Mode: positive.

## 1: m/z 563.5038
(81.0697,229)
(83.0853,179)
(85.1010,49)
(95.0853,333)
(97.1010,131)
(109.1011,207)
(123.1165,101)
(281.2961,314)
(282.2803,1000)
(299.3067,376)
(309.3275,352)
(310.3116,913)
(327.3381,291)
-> Composition C36H67O4+; not identified further. A better scan would help confirm this. Much of the strong signal is not assigned to this ion. It comes off at 10.4 min.

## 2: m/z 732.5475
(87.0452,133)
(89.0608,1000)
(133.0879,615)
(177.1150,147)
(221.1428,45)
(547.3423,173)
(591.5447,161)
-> Ion formula probably C36H78NO13+. A better scan would help confirm this. It comes off at 10.4 min.

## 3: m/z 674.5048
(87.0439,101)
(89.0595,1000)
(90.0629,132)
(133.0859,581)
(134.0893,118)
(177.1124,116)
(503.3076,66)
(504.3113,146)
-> Tentatively CCCCCCCCCCCOCCOCCOCCOCCOCCOCCOCCOCCOCCOCCOCCO or a related isomer (C33H68O12, [M+NH4]+). Class: Organooxygen compounds. It comes off at 10.4 min.
Structure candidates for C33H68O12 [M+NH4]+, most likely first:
  CCCCCCCCCCCOCCOCCOCCOCCOCCOCCOCCOCCOCCOCCOCCO (0.59)
  none of these (0.41)

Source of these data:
Sample origin: Escherichia coli
Mass spectrometer: Orbitrap ID-X
Preparation in this study: Culture extracts made by butanol extraction, XAD resin adsorption or methanol pellet extraction; non-targeted LC-MS/MS on an Orbitrap ID-X.
Method: Orbitrap ID-X LC-MS/MS
Extract: methanol pellet extraction
Data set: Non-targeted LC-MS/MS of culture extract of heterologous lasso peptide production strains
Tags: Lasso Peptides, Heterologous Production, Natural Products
